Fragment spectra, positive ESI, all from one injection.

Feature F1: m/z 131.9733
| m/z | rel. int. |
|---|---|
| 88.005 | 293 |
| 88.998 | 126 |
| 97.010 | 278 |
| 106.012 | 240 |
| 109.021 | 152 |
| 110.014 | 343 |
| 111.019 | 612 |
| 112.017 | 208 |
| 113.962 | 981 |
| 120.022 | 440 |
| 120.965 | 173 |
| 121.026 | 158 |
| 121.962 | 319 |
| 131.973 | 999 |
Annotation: Likely iron adduct ion: FeC2H6NO2+. This scan alone may not settle the call. Retention time: 14.7 min.

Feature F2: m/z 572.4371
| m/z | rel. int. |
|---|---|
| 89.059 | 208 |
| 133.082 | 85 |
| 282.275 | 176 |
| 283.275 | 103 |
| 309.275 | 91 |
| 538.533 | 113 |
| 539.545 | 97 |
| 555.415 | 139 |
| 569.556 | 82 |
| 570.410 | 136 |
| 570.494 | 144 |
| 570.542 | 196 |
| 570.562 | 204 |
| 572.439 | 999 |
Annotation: Small ions: 89.059 C4H9O2+. Possible markers: 89.059 (polyethylene glycol unit). No confident formula. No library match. Retention time: 14.1 min.

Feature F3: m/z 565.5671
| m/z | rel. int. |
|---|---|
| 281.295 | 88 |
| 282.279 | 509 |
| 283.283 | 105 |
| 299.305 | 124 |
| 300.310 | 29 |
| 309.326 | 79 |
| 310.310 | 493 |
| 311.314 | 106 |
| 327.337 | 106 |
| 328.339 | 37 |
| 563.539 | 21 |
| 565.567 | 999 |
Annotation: Tentatively N-[2-(hexadecanoylamino)ethyl]octadecanamide, CCCCCCCCCCCCCCCCCC(=O)NCCNC(=O)CCCCCCCCCCCCCCC or a related isomer (C36H72N2O2, [M+H]+). Retention time: 14.2 min.
Possible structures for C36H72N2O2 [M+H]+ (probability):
- N-[2-(hexadecanoylamino)ethyl]octadecanamide, CCCCCCCCCCCCCCCCCC(=O)NCCNC(=O)CCCCCCCCCCCCCCC (0.43)
- none of these (0.57)
Assigned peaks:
- 281.295 C18H37N2+
- 282.279 C18H36NO+
- 299.305 C18H39N2O+
- 309.326 C20H41N2+
- 310.310 C20H40NO+
- 327.337 C20H43N2O+
- 565.567 C36H73N2O2+ (precursor)

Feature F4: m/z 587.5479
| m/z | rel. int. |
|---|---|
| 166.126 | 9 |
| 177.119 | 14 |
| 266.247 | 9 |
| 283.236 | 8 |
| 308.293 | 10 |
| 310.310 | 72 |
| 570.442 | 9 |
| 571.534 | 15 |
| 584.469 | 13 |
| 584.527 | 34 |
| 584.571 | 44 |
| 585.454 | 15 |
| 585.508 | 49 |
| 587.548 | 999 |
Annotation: Composition C36H72N2NaO2+; not identified further. Another ion of the same compound would help confirm this. Retention time: 14.2 min.

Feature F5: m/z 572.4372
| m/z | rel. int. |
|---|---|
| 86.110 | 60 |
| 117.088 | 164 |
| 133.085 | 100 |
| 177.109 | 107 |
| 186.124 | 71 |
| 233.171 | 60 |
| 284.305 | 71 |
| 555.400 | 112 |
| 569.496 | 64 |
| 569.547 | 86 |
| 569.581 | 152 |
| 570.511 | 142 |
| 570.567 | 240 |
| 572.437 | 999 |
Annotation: No confident formula. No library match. Retention time: 14.2 min.

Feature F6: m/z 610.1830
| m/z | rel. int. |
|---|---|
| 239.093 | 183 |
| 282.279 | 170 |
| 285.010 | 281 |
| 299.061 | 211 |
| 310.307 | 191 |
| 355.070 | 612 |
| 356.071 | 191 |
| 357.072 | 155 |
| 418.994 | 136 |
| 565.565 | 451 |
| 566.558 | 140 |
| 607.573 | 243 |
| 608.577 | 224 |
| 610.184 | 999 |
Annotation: Reads as siloxane background ion. This scan alone may not settle the call. Retention time: 14.1 min.

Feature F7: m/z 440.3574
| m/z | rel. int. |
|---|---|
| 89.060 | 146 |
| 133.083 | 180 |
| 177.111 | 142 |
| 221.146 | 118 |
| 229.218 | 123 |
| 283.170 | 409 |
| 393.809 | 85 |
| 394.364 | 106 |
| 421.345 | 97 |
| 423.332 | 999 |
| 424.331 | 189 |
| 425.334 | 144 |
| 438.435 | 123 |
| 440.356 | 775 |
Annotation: Tentative composition C22H50NO7+. The call may need more than this one scan. Retention time: 14.2 min.

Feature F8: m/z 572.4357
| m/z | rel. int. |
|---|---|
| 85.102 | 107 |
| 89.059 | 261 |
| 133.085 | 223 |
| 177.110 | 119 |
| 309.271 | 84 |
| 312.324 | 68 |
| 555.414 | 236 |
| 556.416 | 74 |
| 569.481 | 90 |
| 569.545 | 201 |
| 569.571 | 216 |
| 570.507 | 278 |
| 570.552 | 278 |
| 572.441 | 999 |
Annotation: Tentative composition C28H62NO10+. Retention time: 14.1 min.

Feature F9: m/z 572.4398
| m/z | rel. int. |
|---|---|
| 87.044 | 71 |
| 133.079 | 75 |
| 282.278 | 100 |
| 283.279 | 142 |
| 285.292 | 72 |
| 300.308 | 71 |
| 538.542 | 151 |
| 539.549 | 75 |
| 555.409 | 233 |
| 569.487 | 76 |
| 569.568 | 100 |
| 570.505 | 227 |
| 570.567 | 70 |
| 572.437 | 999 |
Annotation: Losses from the precursor: NH3 to 555.409. Small ions: 87.044 C4H7O2+. No confident formula. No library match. Retention time: 14.1 min.

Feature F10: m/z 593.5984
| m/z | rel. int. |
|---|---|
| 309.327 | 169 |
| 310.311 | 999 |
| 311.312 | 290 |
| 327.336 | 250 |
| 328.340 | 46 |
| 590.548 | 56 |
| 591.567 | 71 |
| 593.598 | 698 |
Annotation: Tentatively CCCCCCCCCCCCCCCCCC(=O)NCCNC(=O)CCCCCCCCCCCCCCCCC or a related isomer (C38H76N2O2, [M+H]+). Class: Fatty Acyls. Retention time: 14.3 min.
Possible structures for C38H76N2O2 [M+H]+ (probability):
- CCCCCCCCCCCCCCCCCC(=O)NCCNC(=O)CCCCCCCCCCCCCCCCC (0.43)
- none of these (0.57)
Assigned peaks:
- 309.327 C20H41N2+
- 310.311 C20H40NO+
- 327.336 C20H43N2O+
- 593.598 C38H77N2O2+ (precursor)

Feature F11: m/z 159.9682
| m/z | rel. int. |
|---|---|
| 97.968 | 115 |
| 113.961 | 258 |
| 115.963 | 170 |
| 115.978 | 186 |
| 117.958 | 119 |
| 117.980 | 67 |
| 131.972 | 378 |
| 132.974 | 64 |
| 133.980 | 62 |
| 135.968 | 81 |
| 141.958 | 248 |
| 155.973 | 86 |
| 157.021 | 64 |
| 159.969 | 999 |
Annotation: Reads as inorganic or metal-containing ion. This scan alone may not settle the call. Retention time: 14.7 min.

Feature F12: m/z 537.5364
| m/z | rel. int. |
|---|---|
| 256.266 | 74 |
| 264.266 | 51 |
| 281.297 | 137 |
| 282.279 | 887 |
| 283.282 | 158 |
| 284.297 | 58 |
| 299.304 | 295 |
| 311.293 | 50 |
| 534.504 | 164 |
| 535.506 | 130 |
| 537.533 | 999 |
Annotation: Tentatively N-[2-(hexadecanoylamino)ethyl]hexadecanamide, CCCCCCCCCCCCCCCC(=O)NCCNC(=O)CCCCCCCCCCCCCCC or a related isomer (C34H68N2O2, [M+H]+). Class: Fatty Acyls. This scan alone may not settle the call. Retention time: 14.6 min.
Possible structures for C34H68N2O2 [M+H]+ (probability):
- N-[2-(hexadecanoylamino)ethyl]hexadecanamide, CCCCCCCCCCCCCCCC(=O)NCCNC(=O)CCCCCCCCCCCCCCC (0.62)
- none of these (0.38)
Assigned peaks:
- 264.266 C18H34N+
- 281.297 C18H37N2+
- 282.279 C18H36NO+
- 299.304 C18H39N2O+
- 311.293 C20H39O2+
- 537.533 C34H69N2O2+ (precursor)

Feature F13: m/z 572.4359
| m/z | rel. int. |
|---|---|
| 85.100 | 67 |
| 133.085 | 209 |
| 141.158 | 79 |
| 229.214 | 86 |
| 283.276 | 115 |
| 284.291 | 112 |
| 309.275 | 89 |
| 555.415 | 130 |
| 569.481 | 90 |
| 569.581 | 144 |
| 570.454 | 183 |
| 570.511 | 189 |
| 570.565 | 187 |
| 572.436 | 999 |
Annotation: Tentative composition C28H62NO10+. Retention time: 14.3 min.

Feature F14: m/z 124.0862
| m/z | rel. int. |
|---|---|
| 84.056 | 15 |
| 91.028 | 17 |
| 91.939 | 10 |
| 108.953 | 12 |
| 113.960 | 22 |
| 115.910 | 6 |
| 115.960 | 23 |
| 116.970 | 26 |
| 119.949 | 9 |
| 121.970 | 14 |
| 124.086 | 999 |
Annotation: Reads as inorganic or metal-containing ion. This scan alone may not settle the call. Retention time: 14.7 min.

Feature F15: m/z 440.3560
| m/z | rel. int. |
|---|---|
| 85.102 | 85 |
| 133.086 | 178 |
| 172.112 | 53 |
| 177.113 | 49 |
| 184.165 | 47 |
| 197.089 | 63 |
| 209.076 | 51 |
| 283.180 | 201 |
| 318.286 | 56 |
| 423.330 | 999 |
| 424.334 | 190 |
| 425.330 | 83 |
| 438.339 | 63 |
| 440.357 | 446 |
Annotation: Tentative composition C22H50NO7+. The call may need more than this one scan. Retention time: 14.1 min.
Possible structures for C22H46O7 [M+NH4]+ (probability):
- CCCCCCCCCCOCCOCCOCCOCCOCCOCCO (0.22)
- none of these (0.78)
Assigned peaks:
- 85.102 C6H13+
- 133.086 C6H13O3+
- 172.112 C12H14N+
- 177.113 C8H17O4+
- 423.330 C22H47O7+ loss of NH3
- 440.357 C22H50NO7+ (precursor)

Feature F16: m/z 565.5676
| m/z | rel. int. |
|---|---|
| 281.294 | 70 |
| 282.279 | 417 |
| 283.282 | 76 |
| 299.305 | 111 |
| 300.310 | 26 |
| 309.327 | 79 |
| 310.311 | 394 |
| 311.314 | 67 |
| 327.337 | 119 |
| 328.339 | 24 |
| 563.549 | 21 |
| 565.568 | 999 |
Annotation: Tentatively N-[2-(hexadecanoylamino)ethyl]octadecanamide, CCCCCCCCCCCCCCCCCC(=O)NCCNC(=O)CCCCCCCCCCCCCCC or a related isomer (C36H72N2O2, [M+H]+). Retention time: 14.2 min.
Possible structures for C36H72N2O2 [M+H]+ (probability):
- N-[2-(hexadecanoylamino)ethyl]octadecanamide, CCCCCCCCCCCCCCCCCC(=O)NCCNC(=O)CCCCCCCCCCCCCCC (0.43)
- none of these (0.57)
Assigned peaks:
- 281.294 C18H37N2+
- 282.279 C18H36NO+
- 299.305 C18H39N2O+
- 309.327 C20H41N2+
- 310.311 C20H40NO+
- 327.337 C20H43N2O+
- 565.568 C36H73N2O2+ (precursor)

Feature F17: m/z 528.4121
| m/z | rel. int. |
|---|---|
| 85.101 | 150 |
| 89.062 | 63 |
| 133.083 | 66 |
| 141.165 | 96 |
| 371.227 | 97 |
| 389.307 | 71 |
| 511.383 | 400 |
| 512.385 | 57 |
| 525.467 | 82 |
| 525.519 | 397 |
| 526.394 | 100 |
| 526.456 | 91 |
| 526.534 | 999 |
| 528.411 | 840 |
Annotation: Losses from the precursor: NH3 to 511.383. Small ions: 141.165 C10H21+, 85.101 C6H13+. No confident formula. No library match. Retention time: 14.4 min.

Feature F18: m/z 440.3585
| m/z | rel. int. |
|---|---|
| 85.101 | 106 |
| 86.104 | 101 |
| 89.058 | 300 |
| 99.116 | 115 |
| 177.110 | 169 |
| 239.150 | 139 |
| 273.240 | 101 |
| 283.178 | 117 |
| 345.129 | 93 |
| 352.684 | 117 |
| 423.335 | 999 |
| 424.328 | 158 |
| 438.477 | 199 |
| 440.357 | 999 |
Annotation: Small ions: 99.116 C7H15+, 89.058 C4H9O2+, 85.101 C6H13+. Possible markers: 89.058 (polyethylene glycol unit). No confident formula. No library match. Retention time: 14.1 min.

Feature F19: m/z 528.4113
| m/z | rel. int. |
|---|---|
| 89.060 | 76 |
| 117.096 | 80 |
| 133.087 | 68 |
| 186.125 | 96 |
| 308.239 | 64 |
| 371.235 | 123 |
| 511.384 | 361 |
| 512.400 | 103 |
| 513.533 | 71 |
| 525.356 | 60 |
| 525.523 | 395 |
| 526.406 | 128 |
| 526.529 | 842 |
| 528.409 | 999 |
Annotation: Losses from the precursor: NH3 to 511.384. Small ions: 89.060 C4H9O2+. No confident formula. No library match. Retention time: 14.3 min.

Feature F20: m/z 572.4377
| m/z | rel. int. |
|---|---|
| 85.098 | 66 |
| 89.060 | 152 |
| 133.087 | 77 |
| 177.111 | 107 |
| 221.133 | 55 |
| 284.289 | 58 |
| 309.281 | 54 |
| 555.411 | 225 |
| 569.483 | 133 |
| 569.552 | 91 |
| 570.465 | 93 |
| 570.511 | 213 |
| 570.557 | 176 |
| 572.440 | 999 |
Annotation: Losses from the precursor: NH3 to 555.411. Small ions: 89.060 C4H9O2+. Possible markers: 89.060 (polyethylene glycol unit). No confident formula. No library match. Retention time: 14.1 min.

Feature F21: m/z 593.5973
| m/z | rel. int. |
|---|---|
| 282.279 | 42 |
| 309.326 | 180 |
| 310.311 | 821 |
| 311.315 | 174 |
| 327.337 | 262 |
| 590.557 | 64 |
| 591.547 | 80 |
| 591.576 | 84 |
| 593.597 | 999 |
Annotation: Tentatively CCCCCCCCCCCCCCCCCC(=O)NCCNC(=O)CCCCCCCCCCCCCCCCC or a related isomer (C38H76N2O2, [M+H]+). Class: Fatty Acyls. Retention time: 14.3 min.
Possible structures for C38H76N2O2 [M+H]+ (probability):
- CCCCCCCCCCCCCCCCCC(=O)NCCNC(=O)CCCCCCCCCCCCCCCCC (0.43)
- none of these (0.57)
Assigned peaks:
- 282.279 C18H36NO+
- 309.326 C20H41N2+
- 310.311 C20H40NO+
- 327.337 C20H43N2O+
- 593.597 C38H77N2O2+ (precursor)

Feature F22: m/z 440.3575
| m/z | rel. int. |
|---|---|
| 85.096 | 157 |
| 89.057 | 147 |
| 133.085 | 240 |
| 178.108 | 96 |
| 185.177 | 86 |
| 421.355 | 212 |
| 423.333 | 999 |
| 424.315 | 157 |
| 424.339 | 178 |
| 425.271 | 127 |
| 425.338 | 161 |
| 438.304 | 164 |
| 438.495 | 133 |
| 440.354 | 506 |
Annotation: Tentative composition C22H50NO7+. The call may need more than this one scan. Retention time: 14.2 min.

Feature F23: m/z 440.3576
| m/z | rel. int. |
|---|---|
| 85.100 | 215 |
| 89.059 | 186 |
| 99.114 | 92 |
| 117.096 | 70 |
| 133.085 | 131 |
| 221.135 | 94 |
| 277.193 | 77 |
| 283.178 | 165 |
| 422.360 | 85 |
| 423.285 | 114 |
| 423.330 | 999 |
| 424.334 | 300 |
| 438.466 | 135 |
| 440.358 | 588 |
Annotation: Tentative composition C22H50NO7+. The call may need more than this one scan. Retention time: 14.3 min.
Possible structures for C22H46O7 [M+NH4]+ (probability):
- CCCCCCCCCCOCCOCCOCCOCCOCCOCCO (0.30)
- CC(C)CCCCCCCOCCOCCOCCOCCOCCOCCO (0.03)
- none of these (0.67)
Assigned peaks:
- 85.100 C6H13+
- 89.059 C4H9O2+
- 133.085 C6H13O3+
- 423.330 C22H47O7+ loss of NH3
- 440.358 C22H50NO7+ (precursor)

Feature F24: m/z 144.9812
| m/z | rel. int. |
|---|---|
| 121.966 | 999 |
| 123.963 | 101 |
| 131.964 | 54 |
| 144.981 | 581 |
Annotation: Reads as inorganic or metal-containing ion. Retention time: 14.2 min.

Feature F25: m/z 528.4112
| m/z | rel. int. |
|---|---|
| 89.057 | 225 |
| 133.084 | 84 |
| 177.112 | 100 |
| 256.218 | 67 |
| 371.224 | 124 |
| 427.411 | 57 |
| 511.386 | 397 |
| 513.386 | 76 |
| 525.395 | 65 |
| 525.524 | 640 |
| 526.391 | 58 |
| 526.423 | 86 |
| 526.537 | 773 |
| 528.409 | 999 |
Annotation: Losses from the precursor: NH3 to 511.386. No confident formula. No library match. Retention time: 14.3 min.

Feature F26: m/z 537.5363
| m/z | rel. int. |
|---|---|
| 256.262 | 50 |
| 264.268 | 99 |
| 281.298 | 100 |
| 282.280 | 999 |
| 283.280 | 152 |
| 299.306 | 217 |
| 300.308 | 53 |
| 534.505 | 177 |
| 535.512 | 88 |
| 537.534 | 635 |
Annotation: Tentatively N-[2-(hexadecanoylamino)ethyl]hexadecanamide, CCCCCCCCCCCCCCCC(=O)NCCNC(=O)CCCCCCCCCCCCCCC or a related isomer (C34H68N2O2, [M+H]+). This scan alone may not settle the call. Retention time: 14.5 min.
Possible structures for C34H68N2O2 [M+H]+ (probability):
- N-[2-(hexadecanoylamino)ethyl]hexadecanamide, CCCCCCCCCCCCCCCC(=O)NCCNC(=O)CCCCCCCCCCCCCCC (0.62)
- none of these (0.38)
Assigned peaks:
- 256.262 C16H34NO+
- 264.268 C18H34N+
- 282.280 C18H36NO+
- 299.306 C18H39N2O+
- 537.534 C34H69N2O2+ (precursor)

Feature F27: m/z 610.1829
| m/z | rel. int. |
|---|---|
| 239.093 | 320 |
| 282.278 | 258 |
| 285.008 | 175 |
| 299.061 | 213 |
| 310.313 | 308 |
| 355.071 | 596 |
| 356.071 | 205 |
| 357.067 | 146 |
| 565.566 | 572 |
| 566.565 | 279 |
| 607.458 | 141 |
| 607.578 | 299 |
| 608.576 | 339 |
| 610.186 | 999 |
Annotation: Reads as siloxane background ion. This scan alone may not settle the call. Retention time: 14.1 min.

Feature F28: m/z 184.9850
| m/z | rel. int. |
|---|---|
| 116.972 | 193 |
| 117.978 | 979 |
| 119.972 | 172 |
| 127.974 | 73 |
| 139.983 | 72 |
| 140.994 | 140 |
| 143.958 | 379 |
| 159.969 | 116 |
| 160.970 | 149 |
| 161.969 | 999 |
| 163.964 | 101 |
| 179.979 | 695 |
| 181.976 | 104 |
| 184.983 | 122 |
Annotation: Reads as inorganic or metal-containing ion. Retention time: 14.7 min.

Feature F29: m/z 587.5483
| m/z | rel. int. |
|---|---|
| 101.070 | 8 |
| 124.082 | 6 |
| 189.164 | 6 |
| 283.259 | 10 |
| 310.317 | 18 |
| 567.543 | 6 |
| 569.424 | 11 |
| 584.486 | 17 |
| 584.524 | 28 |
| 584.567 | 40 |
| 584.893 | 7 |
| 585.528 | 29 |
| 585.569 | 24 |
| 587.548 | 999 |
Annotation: Composition C36H72N2NaO2+; not identified further. Another ion of the same compound would help confirm this. Retention time: 14.2 min.

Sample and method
Source: Homo sapiens
Acquired on: maXis
Sample metadata: blank injection
Clinical group: cystic fibrosis
Material: sputum
Method: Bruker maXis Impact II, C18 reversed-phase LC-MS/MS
Extract: ethyl acetate and methanol
Title: Longitudinal CF Sputum Samples
MassIVE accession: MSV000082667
